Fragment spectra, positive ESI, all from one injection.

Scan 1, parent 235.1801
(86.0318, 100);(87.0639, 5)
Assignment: Ion formula probably C14H23N2O+. Some main peaks are unassigned, so the spectrum may be mixed. Retention time: 2639 s. Energy setting: 35.

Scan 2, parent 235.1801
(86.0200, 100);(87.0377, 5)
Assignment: Ion formula probably C14H23N2O+. Some main peaks are unassigned, so the spectrum may be mixed. Retention time: 2628 s. Energy setting: 35.

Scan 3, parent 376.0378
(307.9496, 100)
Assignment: Ion formula probably C15H17Cl3N3O2+. A better scan would help confirm this. Some main peaks are unassigned, so the spectrum may be mixed. Retention time: 2622 s. Energy setting: 35.

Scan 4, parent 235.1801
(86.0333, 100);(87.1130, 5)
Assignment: Ion formula probably C14H23N2O+. Some main peaks are unassigned, so the spectrum may be mixed. Retention time: 2641 s. Energy setting: 35.

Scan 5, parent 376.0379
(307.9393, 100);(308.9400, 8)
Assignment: Reads as inorganic or metal-containing ion. A better scan would help confirm this. Confidence 0.77. Retention time: 2646 s. Energy setting: 35.

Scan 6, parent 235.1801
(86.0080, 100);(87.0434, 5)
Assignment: Ion formula probably C14H23N2O+. Some main peaks are unassigned, so the spectrum may be mixed. Retention time: 2626 s. Energy setting: 35.

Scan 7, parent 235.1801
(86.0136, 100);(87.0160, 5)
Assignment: Ion formula probably C14H23N2O+. Confidence 0.61. Retention time: 2647 s. Energy setting: 35.

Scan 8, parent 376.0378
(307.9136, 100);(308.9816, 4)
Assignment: Reads as inorganic or metal-containing ion. A better scan would help confirm this. Confidence 0.78. Retention time: 2636 s. Energy setting: 35.

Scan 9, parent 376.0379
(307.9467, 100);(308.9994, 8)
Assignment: Ion formula probably C15H17Cl3N3O2+. A better scan would help confirm this. Some main peaks are unassigned, so the spectrum may be mixed. Retention time: 2630 s. Energy setting: 35.

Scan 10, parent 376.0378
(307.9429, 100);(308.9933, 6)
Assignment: Ion formula probably C15H17Cl3N3O2+. A better scan would help confirm this. Some main peaks are unassigned, so the spectrum may be mixed. Retention time: 2633 s. Energy setting: 35.

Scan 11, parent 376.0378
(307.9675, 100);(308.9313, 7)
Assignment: [M+H]+ of C15H16Cl3N3O2, probably Prochloraz, CCCN(CCOc1c(Cl)cc(Cl)cc1Cl)C(=O)n1ccnc1. A better scan would help confirm this. Confidence 0.82. Retention time: 2627 s. Energy setting: 35.
Chance of each structure for C15H16Cl3N3O2 [M+H]+: Prochloraz, CCCN(CCOc1c(Cl)cc(Cl)cc1Cl)C(=O)n1ccnc1 82%; none of these 18%

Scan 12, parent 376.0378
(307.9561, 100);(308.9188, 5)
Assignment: Reads as inorganic or metal-containing ion. A better scan would help confirm this. Confidence 0.78. Retention time: 2638 s. Energy setting: 35.

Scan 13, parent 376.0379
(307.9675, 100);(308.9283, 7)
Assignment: [M+H]+ of C15H16Cl3N3O2, probably Prochloraz, CCCN(CCOc1c(Cl)cc(Cl)cc1Cl)C(=O)n1ccnc1. A better scan would help confirm this. Confidence 0.83. Retention time: 2628 s. Energy setting: 35.
Chance of each structure for C15H16Cl3N3O2 [M+H]+: Prochloraz, CCCN(CCOc1c(Cl)cc(Cl)cc1Cl)C(=O)n1ccnc1 83%; none of these 17%

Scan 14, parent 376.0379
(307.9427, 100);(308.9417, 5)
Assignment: Reads as inorganic or metal-containing ion. A better scan would help confirm this. Confidence 0.78. Retention time: 2639 s. Energy setting: 35.

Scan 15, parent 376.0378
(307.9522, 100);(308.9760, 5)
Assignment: Ion formula probably C15H17Cl3N3O2+. A better scan would help confirm this. Some main peaks are unassigned, so the spectrum may be mixed. Retention time: 2631 s. Energy setting: 35.

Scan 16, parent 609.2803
(397.2218, 100);(448.2289, 95);(398.2399, 25);(577.2763, 24);(449.2464, 22);(195.1469, 19);(436.1731, 15) [C25H26NO6+];(395.2268, 14);(365.2651, 13);(368.1546, 12);(236.1683, 10);(578.2585, 8);(366.3022, 4);(224.1851, 3);(592.2875, 3);(434.1381, 3);(174.0605, 3)
Assignment: [M+H]+ of C33H40N2O9; best candidate, uncertain: Reserpine, COC(=O)C1C2CC3c4[nH]c5cc(OC)ccc5c4CCN3CC2CC(OC(=O)c2cc(OC)c(OC)c(OC)c2)C1OC. A better scan would help confirm this. Confidence 0.52. Retention time: 2643 s. Energy setting: 35.
Chance of each structure for C33H40N2O9 [M+H]+: Reserpine, COC(=O)C1C2CC3c4[nH]c5cc(OC)ccc5c4CCN3CC2CC(OC(=O)c2cc(OC)c(OC)c(OC)c2)C1OC 52%; Methoserpidine, COC(=O)C1C2CC3c4[nH]c5ccc(OC)cc5c4CCN3CC2CC(OC(=O)c2cc(OC)c(OC)c(OC)c2)C1OC 15%; none of these 33%

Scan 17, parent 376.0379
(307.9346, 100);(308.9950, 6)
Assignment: Ion formula probably C15H17Cl3N3O2+. A better scan would help confirm this. Some main peaks are unassigned, so the spectrum may be mixed. Retention time: 2625 s. Energy setting: 35.

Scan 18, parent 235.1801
(86.0158, 100);(87.0568, 5) [C3H7N2O+]
Assignment: Ion formula probably C14H23N2O+. Confidence 0.66. Retention time: 2644 s. Energy setting: 35.

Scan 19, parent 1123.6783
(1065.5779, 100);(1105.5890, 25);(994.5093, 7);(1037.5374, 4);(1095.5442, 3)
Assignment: Ion formula probably C60H92N8NaO11+. A better scan would help confirm this. Some main peaks are unassigned, so the spectrum may be mixed. Retention time: 2634 s. Energy setting: 35.

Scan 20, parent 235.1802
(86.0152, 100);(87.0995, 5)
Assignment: Ion formula probably C14H23N2O+. Confidence 0.67. Retention time: 2625 s. Energy setting: 35.

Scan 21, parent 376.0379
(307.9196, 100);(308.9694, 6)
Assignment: Ion formula probably C15H17Cl3N3O2+. A better scan would help confirm this. Some main peaks are unassigned, so the spectrum may be mixed. Retention time: 2623 s. Energy setting: 35.

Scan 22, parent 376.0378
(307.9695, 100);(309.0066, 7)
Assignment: Reads as inorganic or metal-containing ion. A better scan would help confirm this. Confidence 0.78. Retention time: 2641 s. Energy setting: 35.

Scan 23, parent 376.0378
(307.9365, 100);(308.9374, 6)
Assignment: Reads as inorganic or metal-containing ion. A better scan would help confirm this. Confidence 0.77. Retention time: 2642 s. Energy setting: 35.

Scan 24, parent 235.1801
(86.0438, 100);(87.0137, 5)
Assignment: Ion formula probably C14H23N2O+. Some main peaks are unassigned, so the spectrum may be mixed. Retention time: 2642 s. Energy setting: 35.

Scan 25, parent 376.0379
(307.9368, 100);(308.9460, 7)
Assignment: Reads as inorganic or metal-containing ion. A better scan would help confirm this. Confidence 0.77. Retention time: 2644 s. Energy setting: 35.

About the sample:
Species named by the depositors: Cucurbita maxima
MS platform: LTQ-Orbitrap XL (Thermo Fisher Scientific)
Run details: organism: Cucurbita maxima; treatment: raw; tissue: fruit; isolate: KDRI2022_SE67_CM0001
Project: LC-MS analysis of boiled squash
Accession: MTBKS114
